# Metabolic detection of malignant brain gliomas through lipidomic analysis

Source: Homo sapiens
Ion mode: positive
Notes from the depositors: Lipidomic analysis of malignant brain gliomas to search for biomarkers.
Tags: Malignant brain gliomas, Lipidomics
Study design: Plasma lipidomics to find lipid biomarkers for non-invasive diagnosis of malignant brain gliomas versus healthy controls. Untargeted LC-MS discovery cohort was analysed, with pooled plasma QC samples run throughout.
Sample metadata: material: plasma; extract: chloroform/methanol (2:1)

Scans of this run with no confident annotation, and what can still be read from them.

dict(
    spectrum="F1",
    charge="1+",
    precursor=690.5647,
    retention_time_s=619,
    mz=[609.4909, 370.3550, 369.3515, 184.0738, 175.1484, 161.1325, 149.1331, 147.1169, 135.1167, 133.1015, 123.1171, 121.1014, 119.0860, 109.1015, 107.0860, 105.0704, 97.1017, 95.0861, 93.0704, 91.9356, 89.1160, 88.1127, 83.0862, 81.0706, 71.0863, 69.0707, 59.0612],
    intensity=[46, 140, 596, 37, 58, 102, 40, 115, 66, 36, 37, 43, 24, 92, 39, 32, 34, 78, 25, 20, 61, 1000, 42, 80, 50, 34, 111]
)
By mass alone: 161.1325 C12H17+, 147.1169 C11H15+, 135.1167 C10H15+, 109.1015 C8H13+, 95.0861 C7H11+, 88.1127 C5H14N+, 81.0706 C6H9+, 71.0863 C5H11+, 59.0612 C2H7N2+.

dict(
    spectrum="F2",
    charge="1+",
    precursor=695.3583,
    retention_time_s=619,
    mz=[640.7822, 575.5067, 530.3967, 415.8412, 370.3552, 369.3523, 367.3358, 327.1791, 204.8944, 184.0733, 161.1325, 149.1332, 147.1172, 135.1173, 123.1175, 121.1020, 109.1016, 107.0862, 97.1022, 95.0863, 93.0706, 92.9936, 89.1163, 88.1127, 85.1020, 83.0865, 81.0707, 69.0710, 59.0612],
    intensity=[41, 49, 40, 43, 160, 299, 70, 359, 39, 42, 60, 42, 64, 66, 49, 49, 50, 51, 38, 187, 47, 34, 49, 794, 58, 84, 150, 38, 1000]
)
By mass alone: 161.1325 C12H17+, 147.1172 C11H15+, 135.1173 C10H15+, 109.1016 C8H13+, 107.0862 C8H11+, 95.0863 C7H11+, 88.1127 C5H14N+, 85.1020 C6H13+, 83.0865 C6H11+, 81.0707 C6H9+, 59.0612 C2H7N2+.

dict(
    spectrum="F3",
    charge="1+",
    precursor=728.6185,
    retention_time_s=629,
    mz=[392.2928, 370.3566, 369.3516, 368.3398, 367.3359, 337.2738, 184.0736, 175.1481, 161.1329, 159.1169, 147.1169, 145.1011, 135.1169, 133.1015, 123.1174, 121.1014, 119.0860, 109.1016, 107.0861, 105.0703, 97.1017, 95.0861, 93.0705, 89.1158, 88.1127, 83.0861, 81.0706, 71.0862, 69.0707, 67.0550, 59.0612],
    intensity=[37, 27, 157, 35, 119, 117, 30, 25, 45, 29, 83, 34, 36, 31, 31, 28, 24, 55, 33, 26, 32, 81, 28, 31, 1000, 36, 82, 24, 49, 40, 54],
    annotation=["", "", "C27H45+", "", "C27H43+", "C21H37O3+", "", "", "C12H17+", "", "C11H15+", "", "", "", "", "", "", "C8H13+", "", "", "", "C7H11+", "", "", "C5H14N+", "", "C6H9+", "", "C5H9+", "", ""]
)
C46H82NO5+; most likely C46H81NO5 as [M+H]+. No structure assigned.
Candidates for C46H81NO5 [M+H]+, with the chance of each: CCC=CCC=CCC=CCC=CCCCCCCCCC(=O)OC(CCCCCCCCCCCCC)CCCCCCCC(=O)NCC(=O)O 5%; CCCCCC=CCC=CCCCCCCCC(=O)OC(CCCCCC=CCC=CCCCCCCC)CCCCCCCC(=O)NCC(=O)O 4%; CCC=CCC=CCC=CCC=CCCCCCCCCCCC(=O)OC(CCCCCCCCCCC)CCCCCCCC(=O)NCC(=O)O 4%; CCC=CCC=CCC=CCC=CCCCCC(=O)OC(CCCCCCCCCCCCCCCCC)CCCCCCCC(=O)NCC(=O)O 4%; CCC=CCC=CCC=CCC=CCCCCCCCCCCCCC(=O)OC(CCCCCCCCC)CCCCCCCC(=O)NCC(=O)O 4%; not listed 79%

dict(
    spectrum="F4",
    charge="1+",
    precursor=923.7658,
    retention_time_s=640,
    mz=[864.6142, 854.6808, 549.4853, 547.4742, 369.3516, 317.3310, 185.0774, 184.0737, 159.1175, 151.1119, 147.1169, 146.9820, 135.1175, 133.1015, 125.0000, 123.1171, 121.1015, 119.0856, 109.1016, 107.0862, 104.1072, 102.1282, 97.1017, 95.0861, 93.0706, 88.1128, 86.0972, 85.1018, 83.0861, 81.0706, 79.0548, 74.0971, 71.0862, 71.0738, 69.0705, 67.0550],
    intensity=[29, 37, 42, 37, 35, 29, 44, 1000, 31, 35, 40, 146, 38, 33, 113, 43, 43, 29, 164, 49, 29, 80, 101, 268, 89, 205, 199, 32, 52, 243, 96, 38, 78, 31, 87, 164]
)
By mass alone: 109.1016 C8H13+, 102.1282 C6H16N+, 97.1017 C7H13+, 95.0861 C7H11+, 93.0706 C7H9+, 88.1128 C5H14N+, 86.0972 C5H12N+, 83.0861 C6H11+, 81.0706 C6H9+, 79.0548 C6H7+, 71.0862 C5H11+, 69.0705 C5H9+, 67.0550 C5H7+.

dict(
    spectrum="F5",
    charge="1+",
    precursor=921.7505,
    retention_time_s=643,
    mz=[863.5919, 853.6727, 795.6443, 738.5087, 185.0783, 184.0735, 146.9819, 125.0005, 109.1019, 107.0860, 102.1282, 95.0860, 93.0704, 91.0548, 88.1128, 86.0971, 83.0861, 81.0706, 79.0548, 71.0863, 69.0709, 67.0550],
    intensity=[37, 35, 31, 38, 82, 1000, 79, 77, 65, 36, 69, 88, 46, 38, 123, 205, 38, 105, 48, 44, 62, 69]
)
By mass alone: 109.1019 C8H13+, 102.1282 C6H16N+, 95.0860 C7H11+, 88.1128 C5H14N+, 86.0971 C5H12N+, 81.0706 C6H9+, 69.0709 C5H9+, 67.0550 C5H7+.

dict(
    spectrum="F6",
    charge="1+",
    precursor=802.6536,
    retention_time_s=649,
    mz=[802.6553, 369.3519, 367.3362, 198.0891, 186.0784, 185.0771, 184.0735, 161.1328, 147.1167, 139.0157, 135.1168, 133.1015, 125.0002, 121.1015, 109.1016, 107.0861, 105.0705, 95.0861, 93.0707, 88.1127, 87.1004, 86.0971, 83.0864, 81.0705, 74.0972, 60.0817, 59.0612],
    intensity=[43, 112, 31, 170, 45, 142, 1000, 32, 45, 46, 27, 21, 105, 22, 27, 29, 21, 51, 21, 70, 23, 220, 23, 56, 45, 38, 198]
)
By mass alone: 95.0861 C7H11+, 88.1127 C5H14N+, 86.0971 C5H12N+, 81.0705 C6H9+, 59.0612 C2H7N2+.

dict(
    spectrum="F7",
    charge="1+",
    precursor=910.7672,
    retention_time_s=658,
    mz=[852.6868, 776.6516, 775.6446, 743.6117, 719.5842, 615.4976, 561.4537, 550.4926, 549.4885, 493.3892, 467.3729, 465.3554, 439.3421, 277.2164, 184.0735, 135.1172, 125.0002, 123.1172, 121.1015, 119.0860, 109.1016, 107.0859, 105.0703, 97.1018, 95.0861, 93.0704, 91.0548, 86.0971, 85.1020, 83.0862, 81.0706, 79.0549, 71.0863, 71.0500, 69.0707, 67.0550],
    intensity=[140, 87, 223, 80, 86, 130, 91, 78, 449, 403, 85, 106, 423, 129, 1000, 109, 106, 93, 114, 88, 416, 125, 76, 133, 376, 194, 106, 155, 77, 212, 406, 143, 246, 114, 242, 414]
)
By mass alone: 135.1172 C10H15+, 123.1172 C9H15+, 121.1015 C9H13+, 119.0860 C9H11+, 109.1016 C8H13+, 107.0859 C8H11+, 105.0703 C8H9+, 97.1018 C7H13+, 95.0861 C7H11+, 93.0704 C7H9+, 91.0548 C7H7+, 86.0971 C5H12N+, 85.1020 C6H13+, 83.0862 C6H11+, 81.0706 C6H9+, 79.0549 C6H7+, 71.0863 C5H11+, 71.0500 C4H7O+, 69.0707 C5H9+, 67.0550 C5H7+.

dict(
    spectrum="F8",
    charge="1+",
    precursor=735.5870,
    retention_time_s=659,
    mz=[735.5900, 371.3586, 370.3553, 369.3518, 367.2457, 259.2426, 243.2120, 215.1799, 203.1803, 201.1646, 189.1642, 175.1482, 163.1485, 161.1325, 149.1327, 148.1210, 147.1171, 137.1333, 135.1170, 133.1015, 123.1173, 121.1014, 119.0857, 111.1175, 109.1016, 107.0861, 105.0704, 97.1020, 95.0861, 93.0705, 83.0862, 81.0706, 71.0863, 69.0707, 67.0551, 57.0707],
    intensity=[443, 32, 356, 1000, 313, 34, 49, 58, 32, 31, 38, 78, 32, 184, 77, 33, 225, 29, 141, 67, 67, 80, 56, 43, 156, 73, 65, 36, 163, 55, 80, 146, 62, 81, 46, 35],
    annotation=["precursor", "", "", "", "", "", "C18H27+", "C16H23+", "", "", "", "C13H19+", "", "C12H17+", "C11H17+", "", "C11H15+", "", "C10H15+", "C10H13+", "C9H15+", "C9H13+", "C9H11+", "C8H15+", "C8H13+", "C8H11+", "C8H9+", "", "C7H11+", "C7H9+", "C6H11+", "C6H9+", "C5H11+", "C5H9+", "C5H7+", ""]
)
C46H80NaO5+; most likely C46H80O5 as [M+Na]+. No structure assigned. Another ion of the same compound would help confirm this.

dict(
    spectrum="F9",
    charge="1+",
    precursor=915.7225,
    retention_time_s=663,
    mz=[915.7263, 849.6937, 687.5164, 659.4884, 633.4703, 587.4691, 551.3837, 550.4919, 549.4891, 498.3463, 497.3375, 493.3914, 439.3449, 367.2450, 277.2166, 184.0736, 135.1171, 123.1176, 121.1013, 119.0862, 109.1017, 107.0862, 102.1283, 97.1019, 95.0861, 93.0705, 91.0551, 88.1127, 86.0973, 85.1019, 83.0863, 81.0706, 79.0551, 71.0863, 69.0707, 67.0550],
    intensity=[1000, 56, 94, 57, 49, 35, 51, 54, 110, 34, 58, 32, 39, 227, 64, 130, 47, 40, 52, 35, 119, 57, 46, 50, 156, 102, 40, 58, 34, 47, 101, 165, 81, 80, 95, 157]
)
By mass alone: 135.1171 C10H15+, 123.1176 C9H15+, 121.1013 C9H13+, 119.0862 C9H11+, 109.1017 C8H13+, 107.0862 C8H11+, 102.1283 C6H16N+, 97.1019 C7H13+, 95.0861 C7H11+, 93.0705 C7H9+, 91.0551 C7H7+, 88.1127 C5H14N+, 86.0973 C5H12N+, 85.1019 C6H13+, 83.0863 C6H11+, 81.0706 C6H9+, 79.0551 C6H7+, 71.0863 C5H11+, 69.0707 C5H9+, 67.0550 C5H7+. Commonly read as 91.0551 (benzyl or tropylium), though other structures fit.

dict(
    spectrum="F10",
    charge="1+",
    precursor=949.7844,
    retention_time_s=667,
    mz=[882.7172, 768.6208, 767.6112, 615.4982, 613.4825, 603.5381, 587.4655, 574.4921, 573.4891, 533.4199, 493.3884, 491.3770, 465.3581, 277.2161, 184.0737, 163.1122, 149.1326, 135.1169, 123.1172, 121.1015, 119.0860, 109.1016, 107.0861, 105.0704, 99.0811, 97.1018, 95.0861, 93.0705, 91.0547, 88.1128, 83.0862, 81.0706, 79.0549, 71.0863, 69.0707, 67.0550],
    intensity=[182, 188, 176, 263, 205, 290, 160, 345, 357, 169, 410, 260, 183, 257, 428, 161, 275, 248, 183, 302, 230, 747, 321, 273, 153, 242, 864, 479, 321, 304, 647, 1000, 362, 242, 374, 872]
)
By mass alone: 149.1326 C11H17+, 135.1169 C10H15+, 123.1172 C9H15+, 121.1015 C9H13+, 119.0860 C9H11+, 109.1016 C8H13+, 107.0861 C8H11+, 105.0704 C8H9+, 99.0811 C6H11O+, 97.1018 C7H13+, 95.0861 C7H11+, 93.0705 C7H9+, 91.0547 C7H7+, 88.1128 C5H14N+, 83.0862 C6H11+, 81.0706 C6H9+, 79.0549 C6H7+, 71.0863 C5H11+, 69.0707 C5H9+, 67.0550 C5H7+. Commonly read as 91.0547 (benzyl or tropylium), though other structures fit.

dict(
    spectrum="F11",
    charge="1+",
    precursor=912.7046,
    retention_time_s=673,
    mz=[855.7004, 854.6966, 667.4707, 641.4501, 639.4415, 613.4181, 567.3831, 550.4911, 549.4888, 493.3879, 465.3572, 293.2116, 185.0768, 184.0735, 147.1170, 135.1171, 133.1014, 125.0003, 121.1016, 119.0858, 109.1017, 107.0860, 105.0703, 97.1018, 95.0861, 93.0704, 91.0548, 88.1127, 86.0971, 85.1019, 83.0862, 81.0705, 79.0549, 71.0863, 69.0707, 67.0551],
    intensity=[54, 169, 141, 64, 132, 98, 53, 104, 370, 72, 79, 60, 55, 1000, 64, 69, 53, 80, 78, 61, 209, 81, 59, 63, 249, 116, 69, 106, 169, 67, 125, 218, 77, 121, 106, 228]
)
By mass alone: 147.1170 C11H15+, 135.1171 C10H15+, 133.1014 C10H13+, 121.1016 C9H13+, 119.0858 C9H11+, 109.1017 C8H13+, 107.0860 C8H11+, 105.0703 C8H9+, 97.1018 C7H13+, 95.0861 C7H11+, 93.0704 C7H9+, 91.0548 C7H7+, 88.1127 C5H14N+, 86.0971 C5H12N+, 85.1019 C6H13+, 83.0862 C6H11+, 81.0705 C6H9+, 79.0549 C6H7+, 71.0863 C5H11+, 69.0707 C5H9+, 67.0551 C5H7+.

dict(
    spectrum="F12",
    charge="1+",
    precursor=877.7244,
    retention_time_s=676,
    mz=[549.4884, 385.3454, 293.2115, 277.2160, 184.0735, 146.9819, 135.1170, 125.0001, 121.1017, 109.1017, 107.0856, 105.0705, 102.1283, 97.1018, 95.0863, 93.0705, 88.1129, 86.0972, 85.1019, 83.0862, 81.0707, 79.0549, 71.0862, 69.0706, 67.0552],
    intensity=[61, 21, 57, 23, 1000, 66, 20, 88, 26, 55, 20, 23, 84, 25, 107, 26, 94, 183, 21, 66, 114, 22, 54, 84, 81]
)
By mass alone: 109.1017 C8H13+, 102.1283 C6H16N+, 95.0863 C7H11+, 88.1129 C5H14N+, 86.0972 C5H12N+, 83.0862 C6H11+, 81.0707 C6H9+, 71.0862 C5H11+, 69.0706 C5H9+, 67.0552 C5H7+.

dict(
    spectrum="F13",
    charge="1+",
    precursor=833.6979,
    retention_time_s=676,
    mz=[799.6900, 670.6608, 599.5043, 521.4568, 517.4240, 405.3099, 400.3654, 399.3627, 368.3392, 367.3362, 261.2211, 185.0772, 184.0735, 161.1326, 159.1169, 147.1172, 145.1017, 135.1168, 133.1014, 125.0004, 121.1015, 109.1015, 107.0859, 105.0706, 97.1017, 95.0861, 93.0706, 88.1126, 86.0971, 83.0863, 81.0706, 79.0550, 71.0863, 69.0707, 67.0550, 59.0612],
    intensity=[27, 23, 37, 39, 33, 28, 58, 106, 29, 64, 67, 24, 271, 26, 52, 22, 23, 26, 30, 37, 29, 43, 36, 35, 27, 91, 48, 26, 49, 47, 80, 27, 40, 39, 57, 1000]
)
By mass alone: 159.1169 C12H15+, 95.0861 C7H11+, 81.0706 C6H9+, 67.0550 C5H7+, 59.0612 C2H7N2+.

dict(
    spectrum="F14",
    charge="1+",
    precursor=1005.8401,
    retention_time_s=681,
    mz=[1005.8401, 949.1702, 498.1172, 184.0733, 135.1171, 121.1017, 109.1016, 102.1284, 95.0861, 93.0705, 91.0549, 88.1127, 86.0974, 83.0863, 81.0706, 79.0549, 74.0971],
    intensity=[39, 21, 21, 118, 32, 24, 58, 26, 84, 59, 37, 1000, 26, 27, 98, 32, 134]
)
By mass alone: 109.1016 C8H13+, 95.0861 C7H11+, 93.0705 C7H9+, 88.1127 C5H14N+, 81.0706 C6H9+, 74.0971 C4H12N+.

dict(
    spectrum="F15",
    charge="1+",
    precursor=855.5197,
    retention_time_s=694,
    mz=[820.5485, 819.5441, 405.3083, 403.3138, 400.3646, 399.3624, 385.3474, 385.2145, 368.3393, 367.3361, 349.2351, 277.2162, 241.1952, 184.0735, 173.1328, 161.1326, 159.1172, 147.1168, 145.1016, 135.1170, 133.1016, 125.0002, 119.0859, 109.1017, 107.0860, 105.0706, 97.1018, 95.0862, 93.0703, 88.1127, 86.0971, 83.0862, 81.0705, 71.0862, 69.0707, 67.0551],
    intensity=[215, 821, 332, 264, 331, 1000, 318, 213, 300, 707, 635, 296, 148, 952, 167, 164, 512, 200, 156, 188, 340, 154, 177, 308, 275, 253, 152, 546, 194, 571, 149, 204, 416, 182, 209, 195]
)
Mass differences fit HCl to 819.5441. By mass alone: 173.1328 C13H17+, 161.1326 C12H17+, 159.1172 C12H15+, 147.1168 C11H15+, 145.1016 C11H13+, 135.1170 C10H15+, 133.1016 C10H13+, 119.0859 C9H11+, 109.1017 C8H13+, 107.0860 C8H11+, 105.0706 C8H9+, 97.1018 C7H13+, 95.0862 C7H11+, 93.0703 C7H9+, 88.1127 C5H14N+, 86.0971 C5H12N+, 83.0862 C6H11+, 81.0705 C6H9+, 71.0862 C5H11+, 69.0707 C5H9+, 67.0551 C5H7+.

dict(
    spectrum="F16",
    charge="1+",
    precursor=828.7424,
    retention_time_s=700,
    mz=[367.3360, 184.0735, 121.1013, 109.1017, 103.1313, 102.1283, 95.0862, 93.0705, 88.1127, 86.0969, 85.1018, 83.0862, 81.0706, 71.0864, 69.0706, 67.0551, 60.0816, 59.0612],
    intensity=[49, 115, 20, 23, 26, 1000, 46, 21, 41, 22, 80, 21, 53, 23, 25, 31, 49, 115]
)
By mass alone: 102.1283 C6H16N+, 85.1018 C6H13+, 81.0706 C6H9+, 59.0612 C2H7N2+.
